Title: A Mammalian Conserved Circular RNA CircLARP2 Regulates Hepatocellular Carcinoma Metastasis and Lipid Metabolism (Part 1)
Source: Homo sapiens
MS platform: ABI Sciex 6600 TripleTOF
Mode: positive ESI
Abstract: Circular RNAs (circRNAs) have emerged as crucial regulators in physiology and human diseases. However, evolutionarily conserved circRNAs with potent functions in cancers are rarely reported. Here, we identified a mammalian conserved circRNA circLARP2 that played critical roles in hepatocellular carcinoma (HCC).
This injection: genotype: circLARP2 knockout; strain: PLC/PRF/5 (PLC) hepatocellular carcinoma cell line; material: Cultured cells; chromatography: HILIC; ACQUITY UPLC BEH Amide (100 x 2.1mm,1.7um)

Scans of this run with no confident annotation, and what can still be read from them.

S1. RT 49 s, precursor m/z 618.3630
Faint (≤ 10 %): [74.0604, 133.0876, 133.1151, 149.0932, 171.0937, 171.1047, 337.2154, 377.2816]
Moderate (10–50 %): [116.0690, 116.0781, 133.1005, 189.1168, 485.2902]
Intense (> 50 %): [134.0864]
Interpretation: Low-mass fragments fit 116.0690 C5H10NO2+, 74.0604 C3H8NO+.

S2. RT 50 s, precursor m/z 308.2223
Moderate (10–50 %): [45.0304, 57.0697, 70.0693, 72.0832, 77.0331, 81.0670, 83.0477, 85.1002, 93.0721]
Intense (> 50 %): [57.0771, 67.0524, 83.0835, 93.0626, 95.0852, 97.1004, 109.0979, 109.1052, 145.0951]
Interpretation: Ion formula probably C18H30NO3+. The call may need more than this one scan. Much of the strong signal is not assigned to this ion.

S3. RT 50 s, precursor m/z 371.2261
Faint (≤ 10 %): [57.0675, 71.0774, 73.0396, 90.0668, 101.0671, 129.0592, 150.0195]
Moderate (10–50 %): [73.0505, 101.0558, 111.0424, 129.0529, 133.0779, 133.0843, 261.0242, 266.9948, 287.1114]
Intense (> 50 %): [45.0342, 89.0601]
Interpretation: [M+H]+ of C16H34O9; best candidate, uncertain: Octaethylene glycol, OCCOCCOCCOCCOCCOCCOCCOCCO. Estimated probability 0.60.
Possible structures for C16H34O9 [M+H]+ (probability): Octaethylene glycol, OCCOCCOCCOCCOCCOCCOCCOCCO: 0.60; not listed: 0.40
Fragment ions: 45.0342 C2H5O+; 89.0601 C4H9O2+; 111.0424 C6H7O2+; 133.0843 C6H13O3+

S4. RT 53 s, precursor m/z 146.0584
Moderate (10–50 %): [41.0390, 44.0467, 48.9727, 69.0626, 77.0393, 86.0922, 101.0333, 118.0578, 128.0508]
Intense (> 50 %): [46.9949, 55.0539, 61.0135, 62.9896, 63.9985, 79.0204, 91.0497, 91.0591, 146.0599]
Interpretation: Ion formula probably C9H8NO+. A better scan would help confirm this. Much of the strong signal is not assigned to this ion.

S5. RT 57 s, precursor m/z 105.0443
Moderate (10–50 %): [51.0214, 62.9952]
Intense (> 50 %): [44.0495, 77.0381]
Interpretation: Ion formula probably C6H5N2+.

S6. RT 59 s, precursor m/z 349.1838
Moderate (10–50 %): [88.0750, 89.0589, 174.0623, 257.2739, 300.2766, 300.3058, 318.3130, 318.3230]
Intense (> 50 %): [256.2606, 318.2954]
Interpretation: Low-mass fragments fit 89.0589 C4H9O2+, 88.0750 C4H10NO+. Possible markers: 89.0589 (polyethylene glycol unit).

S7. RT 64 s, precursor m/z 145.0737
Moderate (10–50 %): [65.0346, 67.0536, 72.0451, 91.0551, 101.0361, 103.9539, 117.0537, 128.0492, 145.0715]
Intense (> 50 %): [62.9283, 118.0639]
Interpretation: Losses from the precursor: HCN to 118.0639. Low-mass fragments fit 117.0537 C5H9O3+, 72.0451 C3H6NO+.

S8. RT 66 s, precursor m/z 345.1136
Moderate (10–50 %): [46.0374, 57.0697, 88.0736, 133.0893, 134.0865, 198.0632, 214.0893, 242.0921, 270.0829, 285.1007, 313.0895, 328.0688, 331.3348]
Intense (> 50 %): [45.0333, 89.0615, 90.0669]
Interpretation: Low-mass fragments fit 57.0697 C4H9+, 45.0333 C2H5O+. The spectrum may be mixed.

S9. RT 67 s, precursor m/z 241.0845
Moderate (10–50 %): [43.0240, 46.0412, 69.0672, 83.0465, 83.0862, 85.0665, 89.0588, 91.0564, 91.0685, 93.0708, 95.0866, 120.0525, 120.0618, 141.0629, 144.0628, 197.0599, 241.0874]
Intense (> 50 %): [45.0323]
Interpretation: Low-mass fragments fit 95.0866 C7H11+, 93.0708 C7H9+, 89.0588 C4H9O2+, 83.0862 C6H11+, 45.0323 C2H5O+. Possible markers: 89.0588 (polyethylene glycol unit). The spectrum may be mixed.

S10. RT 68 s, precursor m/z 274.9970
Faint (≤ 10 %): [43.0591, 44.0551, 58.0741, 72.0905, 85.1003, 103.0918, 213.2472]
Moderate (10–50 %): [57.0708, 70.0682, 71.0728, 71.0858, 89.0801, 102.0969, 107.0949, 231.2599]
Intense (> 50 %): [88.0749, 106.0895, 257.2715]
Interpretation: Low-mass fragments fit 71.0858 C5H11+, 57.0708 C4H9+. The spectrum may be mixed.

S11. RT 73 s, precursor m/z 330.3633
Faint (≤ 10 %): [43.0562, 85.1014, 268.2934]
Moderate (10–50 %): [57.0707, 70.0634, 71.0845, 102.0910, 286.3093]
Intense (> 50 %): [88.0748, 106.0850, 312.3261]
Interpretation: Low-mass fragments fit 106.0850 C4H12NO2+, 88.0748 C4H10NO+, 85.1014 C6H13+, 71.0845 C5H11+, 57.0707 C4H9+.

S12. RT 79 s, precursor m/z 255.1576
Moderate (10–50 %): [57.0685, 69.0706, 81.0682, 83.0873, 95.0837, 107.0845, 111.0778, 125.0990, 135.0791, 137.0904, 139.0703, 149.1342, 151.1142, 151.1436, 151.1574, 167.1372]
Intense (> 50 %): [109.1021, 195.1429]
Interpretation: Low-mass fragments fit 109.1021 C8H13+, 69.0706 C5H9+, 57.0685 C4H9+.

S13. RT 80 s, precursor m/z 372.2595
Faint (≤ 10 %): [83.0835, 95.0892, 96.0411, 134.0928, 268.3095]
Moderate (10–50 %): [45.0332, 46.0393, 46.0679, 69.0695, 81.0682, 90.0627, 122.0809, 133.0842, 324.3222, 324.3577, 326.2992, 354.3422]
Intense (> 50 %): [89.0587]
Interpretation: Low-mass fragments fit 122.0809 C4H12NO3+, 89.0587 C4H9O2+, 69.0695 C5H9+, 45.0332 C2H5O+. Possible markers: 89.0587 (polyethylene glycol unit).

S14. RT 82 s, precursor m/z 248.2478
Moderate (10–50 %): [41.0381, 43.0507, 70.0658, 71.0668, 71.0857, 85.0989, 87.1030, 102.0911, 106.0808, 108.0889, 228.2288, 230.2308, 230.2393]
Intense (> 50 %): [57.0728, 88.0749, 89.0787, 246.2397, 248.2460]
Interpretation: Low-mass fragments fit 41.0381 C3H5+.

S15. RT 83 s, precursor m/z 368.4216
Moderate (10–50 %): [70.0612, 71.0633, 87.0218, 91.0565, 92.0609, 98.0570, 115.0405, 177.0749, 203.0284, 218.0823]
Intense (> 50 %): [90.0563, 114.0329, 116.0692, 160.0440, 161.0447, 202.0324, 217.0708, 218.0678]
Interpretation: Low-mass fragments fit 116.0692 C5H10NO2+, 90.0563 C3H8NO2+. The spectrum may be mixed.

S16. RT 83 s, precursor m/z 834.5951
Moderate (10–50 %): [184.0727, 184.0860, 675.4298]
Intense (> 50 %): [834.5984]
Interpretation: Ion C48H85NO8P+, likely [M+H]+ of C48H84NO8P; structure open. Estimated probability 0.81.
Fragment ions: 184.0727 C5H15NO4P+; 834.5984 precursor

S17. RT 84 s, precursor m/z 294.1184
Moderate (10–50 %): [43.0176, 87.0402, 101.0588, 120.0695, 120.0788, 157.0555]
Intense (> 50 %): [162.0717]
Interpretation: Ion formula probably C12H16N5O4+. A better scan would help confirm this. Much of the strong signal is not assigned to this ion.

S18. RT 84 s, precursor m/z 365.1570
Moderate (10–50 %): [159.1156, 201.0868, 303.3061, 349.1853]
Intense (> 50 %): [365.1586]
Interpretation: Likely heptaethylene glycol, OCCOCCOCCOCCOCCOCCOCCO (C14H30O8, [M+K]+). This ion alone may not settle the call. Estimated probability 0.82.
Fragment ions: 159.1156 C12H15+; 201.0868 C8H18KO3+; 365.1586 precursor

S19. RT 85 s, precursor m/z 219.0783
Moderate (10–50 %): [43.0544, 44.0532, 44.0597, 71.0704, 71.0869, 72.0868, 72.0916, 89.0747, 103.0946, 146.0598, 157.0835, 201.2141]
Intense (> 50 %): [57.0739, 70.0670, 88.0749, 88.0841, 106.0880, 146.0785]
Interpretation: Low-mass fragments fit 88.0749 C4H10NO+, 71.0869 C5H11+, 43.0544 C3H7+. The spectrum may be mixed.

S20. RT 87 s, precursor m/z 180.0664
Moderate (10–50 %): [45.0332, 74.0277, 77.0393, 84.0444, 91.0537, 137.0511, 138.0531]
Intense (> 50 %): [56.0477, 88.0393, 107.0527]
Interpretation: Low-mass fragments fit 88.0393 C3H6NO2+, 84.0444 C4H6NO+, 77.0393 C6H5+, 45.0332 C2H5O+. Possible markers: 84.0444 (glutamate or glutamine fragment). The spectrum may be mixed.

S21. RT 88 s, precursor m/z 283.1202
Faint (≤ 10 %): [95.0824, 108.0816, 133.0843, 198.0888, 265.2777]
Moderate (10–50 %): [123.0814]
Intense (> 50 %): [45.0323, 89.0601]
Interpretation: Low-mass fragments fit 108.0816 C7H10N+, 89.0601 C4H9O2+, 45.0323 C2H5O+. Possible markers: 89.0601 (polyethylene glycol unit). Ranked ion formulas (unconfirmed): C15H15N4O2+, score 0.09. The spectrum may be mixed.

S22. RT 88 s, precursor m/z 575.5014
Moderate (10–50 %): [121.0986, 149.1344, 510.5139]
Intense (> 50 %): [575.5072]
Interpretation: Ion formula probably C37H67O4+.

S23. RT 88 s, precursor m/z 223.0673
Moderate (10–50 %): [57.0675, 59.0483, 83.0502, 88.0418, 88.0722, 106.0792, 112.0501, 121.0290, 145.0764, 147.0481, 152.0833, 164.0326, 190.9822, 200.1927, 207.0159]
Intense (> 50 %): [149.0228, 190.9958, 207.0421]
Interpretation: Low-mass fragments fit 59.0483 C3H7O+.

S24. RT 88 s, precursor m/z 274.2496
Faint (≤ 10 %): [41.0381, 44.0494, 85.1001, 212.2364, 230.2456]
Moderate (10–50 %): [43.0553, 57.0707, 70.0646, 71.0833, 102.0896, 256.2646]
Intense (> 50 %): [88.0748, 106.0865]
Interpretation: Low-mass fragments fit 106.0865 C4H12NO2+, 88.0748 C4H10NO+, 70.0646 C4H8N+, 57.0707 C4H9+, 44.0494 C2H6N+, 43.0553 C3H7+. Possible markers: 70.0646 (proline immonium).

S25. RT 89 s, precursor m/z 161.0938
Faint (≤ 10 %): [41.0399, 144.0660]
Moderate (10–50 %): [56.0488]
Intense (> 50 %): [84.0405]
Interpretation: Low-mass fragments fit 41.0399 C3H5+.
